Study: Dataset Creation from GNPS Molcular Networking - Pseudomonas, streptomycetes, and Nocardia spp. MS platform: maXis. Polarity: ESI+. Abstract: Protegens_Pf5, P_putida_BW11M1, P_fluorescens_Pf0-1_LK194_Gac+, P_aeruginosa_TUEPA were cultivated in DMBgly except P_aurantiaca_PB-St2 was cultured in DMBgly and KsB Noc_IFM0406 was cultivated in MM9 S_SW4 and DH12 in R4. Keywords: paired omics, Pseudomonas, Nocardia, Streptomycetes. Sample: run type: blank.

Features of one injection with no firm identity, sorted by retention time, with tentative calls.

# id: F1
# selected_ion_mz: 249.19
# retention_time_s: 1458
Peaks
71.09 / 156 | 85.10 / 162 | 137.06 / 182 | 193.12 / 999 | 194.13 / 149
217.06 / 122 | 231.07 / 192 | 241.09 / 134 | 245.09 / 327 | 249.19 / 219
Tentative composition C16H25O2+.
Chance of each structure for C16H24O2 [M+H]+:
  3',5'-Bis(tert-butyl)-4'-hydroxyacetophenone, CC(=O)c1cc(C(C)(C)C)c(O)c(C(C)(C)C)c1: 11%
  something else: 89%

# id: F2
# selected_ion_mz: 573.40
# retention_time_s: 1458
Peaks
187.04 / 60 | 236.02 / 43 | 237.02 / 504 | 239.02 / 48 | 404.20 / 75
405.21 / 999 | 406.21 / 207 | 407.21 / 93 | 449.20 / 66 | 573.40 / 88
Tentative composition C30H62NaO4S2+.

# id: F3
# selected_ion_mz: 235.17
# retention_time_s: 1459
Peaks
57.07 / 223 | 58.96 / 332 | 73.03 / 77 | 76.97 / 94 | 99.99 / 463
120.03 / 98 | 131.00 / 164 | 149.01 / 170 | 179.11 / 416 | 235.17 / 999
Tentative composition C15H23O2+. This scan alone may not settle the call.

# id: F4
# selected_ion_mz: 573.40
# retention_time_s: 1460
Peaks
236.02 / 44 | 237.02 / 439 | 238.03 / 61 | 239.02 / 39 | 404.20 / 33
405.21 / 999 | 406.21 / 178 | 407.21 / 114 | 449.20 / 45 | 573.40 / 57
Tentative composition C30H62NaO4S2+.

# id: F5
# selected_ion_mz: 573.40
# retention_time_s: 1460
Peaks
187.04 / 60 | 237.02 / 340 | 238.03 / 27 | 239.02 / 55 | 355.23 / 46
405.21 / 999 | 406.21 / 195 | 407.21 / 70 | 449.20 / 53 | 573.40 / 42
Tentative composition C30H62NaO4S2+.

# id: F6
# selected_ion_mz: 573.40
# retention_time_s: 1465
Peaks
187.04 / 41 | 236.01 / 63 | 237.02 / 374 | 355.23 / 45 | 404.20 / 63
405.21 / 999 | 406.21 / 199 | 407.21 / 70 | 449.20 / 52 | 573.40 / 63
Tentative composition C30H62NaO4S2+.

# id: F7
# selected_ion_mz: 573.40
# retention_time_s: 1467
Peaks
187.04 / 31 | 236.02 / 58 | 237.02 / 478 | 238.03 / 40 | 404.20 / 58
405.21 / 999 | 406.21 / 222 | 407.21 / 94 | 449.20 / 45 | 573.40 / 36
Tentative composition C30H62NaO4S2+.

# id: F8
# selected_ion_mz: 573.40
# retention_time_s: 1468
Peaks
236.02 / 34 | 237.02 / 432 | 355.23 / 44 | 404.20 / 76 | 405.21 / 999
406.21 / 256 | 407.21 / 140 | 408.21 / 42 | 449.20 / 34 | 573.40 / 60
Tentative composition C30H62NaO4S2+.

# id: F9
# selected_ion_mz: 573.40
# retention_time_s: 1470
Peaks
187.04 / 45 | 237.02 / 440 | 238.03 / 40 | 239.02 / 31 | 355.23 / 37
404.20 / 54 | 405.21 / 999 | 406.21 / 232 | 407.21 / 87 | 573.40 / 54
Tentative composition C30H62NaO4S2+.

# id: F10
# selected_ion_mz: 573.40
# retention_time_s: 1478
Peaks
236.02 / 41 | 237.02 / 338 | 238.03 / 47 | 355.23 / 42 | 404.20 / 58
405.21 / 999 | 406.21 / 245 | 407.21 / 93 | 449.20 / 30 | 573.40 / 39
Tentative composition C30H62NaO4S2+.

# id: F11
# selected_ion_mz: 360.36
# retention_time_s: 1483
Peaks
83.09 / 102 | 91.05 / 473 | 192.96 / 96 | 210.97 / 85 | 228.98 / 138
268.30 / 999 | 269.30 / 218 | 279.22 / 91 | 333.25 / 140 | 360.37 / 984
Tentatively Cetalkonium, CCCCCCCCCCCCCCCC[N+](C)(C)Cc1ccccc1 or a related isomer (C25H46N, [M]+). Class: Benzene and substituted derivatives.
Chance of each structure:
  Cetalkonium, CCCCCCCCCCCCCCCC[N+](C)(C)Cc1ccccc1 as [M]+: 62%
  N-benzyloctadecan-1-amine, CCCCCCCCCCCCCCCCCCNCc1ccccc1 as [M+H]+: 3%
  something else: 35%

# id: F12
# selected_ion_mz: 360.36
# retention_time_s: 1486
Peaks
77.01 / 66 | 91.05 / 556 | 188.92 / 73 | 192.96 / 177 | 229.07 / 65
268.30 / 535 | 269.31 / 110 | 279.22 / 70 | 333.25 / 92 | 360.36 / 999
Tentatively Cetalkonium, CCCCCCCCCCCCCCCC[N+](C)(C)Cc1ccccc1 or a related isomer (C25H46N, [M]+). Class: Benzene and substituted derivatives.
Chance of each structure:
  Cetalkonium, CCCCCCCCCCCCCCCC[N+](C)(C)Cc1ccccc1 as [M]+: 62%
  N-benzyloctadecan-1-amine, CCCCCCCCCCCCCCCCCCNCc1ccccc1 as [M+H]+: 5%
  something else: 33%

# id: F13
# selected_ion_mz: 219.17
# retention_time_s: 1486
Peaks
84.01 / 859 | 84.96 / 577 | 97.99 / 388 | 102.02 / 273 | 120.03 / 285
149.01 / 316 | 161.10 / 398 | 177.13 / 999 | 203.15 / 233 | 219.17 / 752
Tentative composition C15H23O+.

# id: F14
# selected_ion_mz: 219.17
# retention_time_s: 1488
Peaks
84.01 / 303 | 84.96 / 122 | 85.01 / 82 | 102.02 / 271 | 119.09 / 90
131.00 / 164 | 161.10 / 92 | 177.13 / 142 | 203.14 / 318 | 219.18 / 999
Tentative composition C15H23O+.

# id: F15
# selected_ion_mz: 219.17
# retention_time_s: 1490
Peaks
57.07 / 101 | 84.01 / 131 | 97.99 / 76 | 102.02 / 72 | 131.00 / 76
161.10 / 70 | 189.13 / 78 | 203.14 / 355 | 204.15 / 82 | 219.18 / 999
Tentative composition C15H23O+.

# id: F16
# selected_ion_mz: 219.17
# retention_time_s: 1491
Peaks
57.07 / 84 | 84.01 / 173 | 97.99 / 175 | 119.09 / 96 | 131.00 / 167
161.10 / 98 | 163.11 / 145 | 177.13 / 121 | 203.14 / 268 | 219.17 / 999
Tentative composition C15H23O+.

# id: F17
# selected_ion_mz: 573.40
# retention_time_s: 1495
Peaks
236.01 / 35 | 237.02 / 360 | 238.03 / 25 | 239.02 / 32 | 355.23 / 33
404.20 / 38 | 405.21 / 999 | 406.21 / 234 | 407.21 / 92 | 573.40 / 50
Tentative composition C30H62NaO4S2+.

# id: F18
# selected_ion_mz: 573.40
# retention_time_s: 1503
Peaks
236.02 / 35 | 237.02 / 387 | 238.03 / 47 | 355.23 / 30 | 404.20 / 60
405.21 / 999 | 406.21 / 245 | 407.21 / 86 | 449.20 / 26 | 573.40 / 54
Tentative composition C30H62NaO4S2+.

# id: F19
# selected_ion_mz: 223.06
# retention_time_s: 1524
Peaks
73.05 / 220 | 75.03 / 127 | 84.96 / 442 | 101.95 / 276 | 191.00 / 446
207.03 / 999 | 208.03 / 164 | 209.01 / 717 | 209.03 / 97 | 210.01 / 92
Tentative composition C9H19S3+.

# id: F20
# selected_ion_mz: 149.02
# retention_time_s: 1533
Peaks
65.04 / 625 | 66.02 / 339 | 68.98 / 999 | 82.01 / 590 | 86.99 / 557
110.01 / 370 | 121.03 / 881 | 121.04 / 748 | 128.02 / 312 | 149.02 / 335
Tentative composition C8H5O3+.

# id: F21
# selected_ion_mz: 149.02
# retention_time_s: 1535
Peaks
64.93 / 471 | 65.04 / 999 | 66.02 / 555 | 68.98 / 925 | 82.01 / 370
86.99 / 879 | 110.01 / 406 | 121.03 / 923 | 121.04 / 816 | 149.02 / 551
Ion formula C8H5O3+; adduct and structure open.

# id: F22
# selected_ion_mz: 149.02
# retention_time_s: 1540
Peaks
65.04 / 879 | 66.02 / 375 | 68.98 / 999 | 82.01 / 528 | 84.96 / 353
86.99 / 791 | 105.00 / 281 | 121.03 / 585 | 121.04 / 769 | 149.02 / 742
Tentative composition C8H5O3+.

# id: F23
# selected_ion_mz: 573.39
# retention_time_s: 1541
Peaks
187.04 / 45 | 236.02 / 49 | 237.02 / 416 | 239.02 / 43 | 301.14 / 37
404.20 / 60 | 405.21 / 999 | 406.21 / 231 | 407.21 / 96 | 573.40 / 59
Tentative composition C30H62NaO4S2+.

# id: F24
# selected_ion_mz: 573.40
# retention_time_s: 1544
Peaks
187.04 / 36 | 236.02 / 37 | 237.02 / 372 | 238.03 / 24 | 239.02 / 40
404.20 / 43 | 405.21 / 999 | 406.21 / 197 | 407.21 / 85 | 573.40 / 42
Tentative composition C30H62NaO4S2+.

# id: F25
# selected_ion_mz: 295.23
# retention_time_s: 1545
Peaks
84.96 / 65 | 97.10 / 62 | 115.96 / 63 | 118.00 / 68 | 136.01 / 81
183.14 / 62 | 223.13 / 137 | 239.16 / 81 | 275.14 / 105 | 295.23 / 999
Tentative composition C18H31O3+.

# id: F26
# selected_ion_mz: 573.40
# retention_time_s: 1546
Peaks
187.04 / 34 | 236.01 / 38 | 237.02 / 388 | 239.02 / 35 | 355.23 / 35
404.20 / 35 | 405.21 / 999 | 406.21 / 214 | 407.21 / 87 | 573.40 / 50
Tentative composition C30H62NaO4S2+.

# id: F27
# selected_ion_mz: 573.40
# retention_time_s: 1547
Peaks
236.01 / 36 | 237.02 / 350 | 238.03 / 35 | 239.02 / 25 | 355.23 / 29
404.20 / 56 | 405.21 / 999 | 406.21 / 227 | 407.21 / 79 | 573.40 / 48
Tentative composition C30H62NaO4S2+.

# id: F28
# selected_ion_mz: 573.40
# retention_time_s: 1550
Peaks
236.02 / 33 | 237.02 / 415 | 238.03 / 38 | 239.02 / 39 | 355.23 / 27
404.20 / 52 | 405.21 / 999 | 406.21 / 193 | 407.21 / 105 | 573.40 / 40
Tentative composition C30H62NaO4S2+.

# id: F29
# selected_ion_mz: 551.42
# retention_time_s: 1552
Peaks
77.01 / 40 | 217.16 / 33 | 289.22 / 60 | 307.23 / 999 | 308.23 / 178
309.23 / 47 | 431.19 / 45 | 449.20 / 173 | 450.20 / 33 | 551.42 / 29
C30H63O4S2+; most likely C30H62O4S2 as [M+H]+. No structure assigned.
Chance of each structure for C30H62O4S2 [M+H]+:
  CCCCCCCCCCCCS(=O)CCOCCOCCS(=O)CCCCCCCCCCCC (in silico): 19%
  something else: 81%

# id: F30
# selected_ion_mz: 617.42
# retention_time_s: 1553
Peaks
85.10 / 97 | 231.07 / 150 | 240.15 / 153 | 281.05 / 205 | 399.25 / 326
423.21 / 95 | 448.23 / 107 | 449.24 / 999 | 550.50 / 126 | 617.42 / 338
C32H66NaO5S2+; most likely C32H66O5S2 as [M+Na]+. No structure assigned. This scan alone may not settle the call.
Chance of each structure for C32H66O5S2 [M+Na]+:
  CCCCCCCCCCCCS(=O)CCOCCOCCOCCS(=O)CCCCCCCCCCCC (in silico): 12%
  something else: 88%

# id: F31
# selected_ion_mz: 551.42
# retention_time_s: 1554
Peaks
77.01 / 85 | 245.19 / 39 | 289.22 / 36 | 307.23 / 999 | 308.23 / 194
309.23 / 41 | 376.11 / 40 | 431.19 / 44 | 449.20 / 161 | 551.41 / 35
C30H63O4S2+; most likely C30H62O4S2 as [M+H]+. No structure assigned. This scan alone may not settle the call.
Chance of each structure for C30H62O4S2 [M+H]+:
  CCCCCCCCCCCCS(=O)CCOCCOCCS(=O)CCCCCCCCCCCC (in silico): 15%
  something else: 85%

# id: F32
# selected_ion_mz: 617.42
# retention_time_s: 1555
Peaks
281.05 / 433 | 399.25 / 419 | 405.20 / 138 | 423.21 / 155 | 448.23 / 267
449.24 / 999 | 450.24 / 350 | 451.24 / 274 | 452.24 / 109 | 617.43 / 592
C32H66NaO5S2+; most likely C32H66O5S2 as [M+Na]+. No structure assigned.
Chance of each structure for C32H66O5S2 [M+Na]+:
  CCCCCCCCCCCCS(=O)CCOCCOCCOCCS(=O)CCCCCCCCCCCC (in silico): 16%
  something else: 84%

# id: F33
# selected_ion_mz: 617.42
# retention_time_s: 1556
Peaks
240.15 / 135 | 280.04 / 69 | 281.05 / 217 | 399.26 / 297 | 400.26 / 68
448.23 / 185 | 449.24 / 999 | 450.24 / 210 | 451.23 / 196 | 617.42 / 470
C32H66NaO5S2+; most likely C32H66O5S2 as [M+Na]+. No structure assigned.
Chance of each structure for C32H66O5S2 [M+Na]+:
  CCCCCCCCCCCCS(=O)CCOCCOCCOCCS(=O)CCCCCCCCCCCC (in silico): 16%
  something else: 84%

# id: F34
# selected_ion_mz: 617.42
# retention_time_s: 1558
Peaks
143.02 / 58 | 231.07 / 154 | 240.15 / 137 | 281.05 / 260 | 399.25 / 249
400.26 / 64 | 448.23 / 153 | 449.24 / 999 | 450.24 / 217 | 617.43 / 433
C32H66NaO5S2+; most likely C32H66O5S2 as [M+Na]+. No structure assigned.
Chance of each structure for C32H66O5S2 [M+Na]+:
  CCCCCCCCCCCCS(=O)CCOCCOCCOCCS(=O)CCCCCCCCCCCC (in silico): 16%
  something else: 84%
